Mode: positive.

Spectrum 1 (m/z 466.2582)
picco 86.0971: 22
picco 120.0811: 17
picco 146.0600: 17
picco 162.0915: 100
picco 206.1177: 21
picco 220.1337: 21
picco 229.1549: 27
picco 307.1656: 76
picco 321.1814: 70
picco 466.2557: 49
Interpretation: Small ions: 120.0811 C8H10N+, 86.0971 C5H12N+. Often a marker: 120.0811 (phenylalanine immonium), 86.0971 (leucine or isoleucine immonium); isomers are possible. Elutes at 260 s.

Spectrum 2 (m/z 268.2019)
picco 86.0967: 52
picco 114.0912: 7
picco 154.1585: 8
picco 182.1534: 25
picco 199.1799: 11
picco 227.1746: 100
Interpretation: Ion formula C14H26N3O2+; adduct and structure open. This ion alone may not settle the call. Elutes at 257 s.

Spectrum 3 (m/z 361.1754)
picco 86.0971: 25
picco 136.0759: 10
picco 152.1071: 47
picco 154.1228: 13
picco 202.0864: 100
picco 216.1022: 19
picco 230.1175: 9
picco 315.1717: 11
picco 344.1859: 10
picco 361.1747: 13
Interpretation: Best ion formula, uncertain: C19H25N2O5+. Elutes at 256 s.
Assigned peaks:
- 86.0971 = C5H12N+
- 136.0759 = C8H10NO+
- 152.1071 = C9H14NO+
- 154.1228 = C9H16NO+
- 202.0864 = C12H12NO2+
- 216.1022 = C13H14NO2+
- 230.1175 = C14H16NO2+
- 315.1717 = C18H23N2O3+ (CH2O2 lost)
- 361.1747 = precursor

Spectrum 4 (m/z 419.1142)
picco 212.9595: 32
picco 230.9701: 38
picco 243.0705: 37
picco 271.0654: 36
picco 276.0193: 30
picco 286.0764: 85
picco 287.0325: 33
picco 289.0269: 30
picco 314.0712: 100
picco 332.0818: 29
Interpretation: Not annotated. Elutes at 261 s.

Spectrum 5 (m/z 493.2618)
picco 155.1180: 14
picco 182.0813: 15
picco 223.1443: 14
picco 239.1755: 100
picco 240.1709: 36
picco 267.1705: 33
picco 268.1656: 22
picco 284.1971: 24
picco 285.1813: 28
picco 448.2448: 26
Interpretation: Formula candidates: C19H37N6O9+ (94% of fragment height). Small ions: 155.1180 C8H15N2O+. Elutes at 254 s.

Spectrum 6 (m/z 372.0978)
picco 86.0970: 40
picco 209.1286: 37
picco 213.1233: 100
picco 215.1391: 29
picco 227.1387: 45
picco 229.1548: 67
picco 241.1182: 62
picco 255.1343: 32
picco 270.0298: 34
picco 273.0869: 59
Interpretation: Likely iron adduct ion: FeC14H24N2O6+. A better scan would help confirm this. Elutes at 255 s.

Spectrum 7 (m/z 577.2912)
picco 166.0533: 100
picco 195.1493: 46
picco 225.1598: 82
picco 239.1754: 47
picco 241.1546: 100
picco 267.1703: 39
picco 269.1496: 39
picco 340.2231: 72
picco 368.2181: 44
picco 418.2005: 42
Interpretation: Unknown. Elutes at 260 s.

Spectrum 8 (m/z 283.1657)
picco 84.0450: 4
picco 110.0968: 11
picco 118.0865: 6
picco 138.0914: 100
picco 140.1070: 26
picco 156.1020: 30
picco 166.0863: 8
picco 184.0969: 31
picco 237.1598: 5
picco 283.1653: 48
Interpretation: Best ion formula, uncertain: C14H23N2O4+. A better scan would help confirm this. Elutes at 258 s.
Assigned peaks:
- 84.0450 = C4H6NO+
- 110.0968 = C7H12N+
- 118.0865 = C5H12NO2+
- 138.0914 = C8H12NO+
- 140.1070 = C8H14NO+
- 156.1020 = C8H14NO2+
- 166.0863 = C9H12NO2+
- 184.0969 = C9H14NO3+ (C5H9NO lost)
- 237.1598 = C13H21N2O2+ (CH2O2 lost)
- 283.1653 = precursor

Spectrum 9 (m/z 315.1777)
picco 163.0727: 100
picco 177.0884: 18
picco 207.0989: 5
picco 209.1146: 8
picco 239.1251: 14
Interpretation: Formula candidates: C14H28NaO6+ (70% of fragment height). Elutes at 255 s.

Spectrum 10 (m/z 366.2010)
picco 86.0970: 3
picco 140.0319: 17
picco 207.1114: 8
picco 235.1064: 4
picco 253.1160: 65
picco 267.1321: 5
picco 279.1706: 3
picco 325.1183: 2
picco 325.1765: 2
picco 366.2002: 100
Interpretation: Ion C16H29N3NaO5+, likely [M+Na]+ of C16H29N3O5; structure open. Elutes at 256 s.
Assigned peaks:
- 86.0970 = C5H12N+
- 140.0319 = C4H7NNaO3+
- 207.1114 = C9H16N2NaO2+
- 235.1064 = C10H16N2NaO3+
- 253.1160 = C10H18N2NaO4+
- 267.1321 = C11H20N2NaO4+ (C5H9NO lost)
- 279.1706 = C15H23N2O3+ (CH6NNaO2 lost)
- 366.2002 = precursor

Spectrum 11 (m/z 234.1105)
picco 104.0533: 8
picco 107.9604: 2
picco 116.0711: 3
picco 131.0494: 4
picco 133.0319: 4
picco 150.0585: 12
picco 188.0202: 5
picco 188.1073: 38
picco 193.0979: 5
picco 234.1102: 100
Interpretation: Small ions: 116.0711 C5H10NO2+. Elutes at 259 s.

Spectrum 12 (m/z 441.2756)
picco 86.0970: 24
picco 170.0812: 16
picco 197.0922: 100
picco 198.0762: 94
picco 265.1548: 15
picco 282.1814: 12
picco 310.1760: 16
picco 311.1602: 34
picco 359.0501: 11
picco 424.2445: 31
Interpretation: Small ions: 170.0812 C8H12NO3+, 86.0970 C5H12N+. Often a marker: 86.0970 (leucine or isoleucine immonium); isomers are possible. Elutes at 259 s.

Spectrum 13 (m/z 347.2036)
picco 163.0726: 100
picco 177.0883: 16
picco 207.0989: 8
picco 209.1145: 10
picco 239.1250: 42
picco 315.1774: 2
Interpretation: Tentatively COCNc1nc(N(COC)COC)nc(N(COC)COC)n1 (C13H26N6O5, [M+H]+). Likely class: Triazines. Elutes at 255 s.
Assigned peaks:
- 163.0726 = C6H7N6+
- 177.0883 = C7H9N6+
Chance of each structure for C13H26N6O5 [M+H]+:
- COCNc1nc(N(COC)COC)nc(N(COC)COC)n1, p=0.69
- other, p=0.31

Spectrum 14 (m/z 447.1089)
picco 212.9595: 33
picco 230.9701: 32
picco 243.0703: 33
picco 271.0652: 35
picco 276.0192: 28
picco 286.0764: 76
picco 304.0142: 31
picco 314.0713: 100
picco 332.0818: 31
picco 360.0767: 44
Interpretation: Not annotated. Elutes at 261 s.

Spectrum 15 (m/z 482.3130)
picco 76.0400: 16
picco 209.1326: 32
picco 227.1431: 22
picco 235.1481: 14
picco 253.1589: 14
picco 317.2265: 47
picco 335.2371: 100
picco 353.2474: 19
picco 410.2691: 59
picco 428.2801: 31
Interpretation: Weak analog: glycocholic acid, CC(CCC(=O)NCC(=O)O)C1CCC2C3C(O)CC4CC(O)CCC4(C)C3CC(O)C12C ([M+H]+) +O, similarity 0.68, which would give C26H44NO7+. Formula candidates: C26H44NO7+ (95% of fragment height). Losses from the precursor: 3 H2O to 428.2801. Elutes at 259 s.

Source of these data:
Sample origin: Alteromonas
MS platform: Q Exactive
Extract: PPL SPE, not acidified
Genotype: wild type
Medium: iron-supplemented medium
Method: native ESI with post-column iron addition
Project: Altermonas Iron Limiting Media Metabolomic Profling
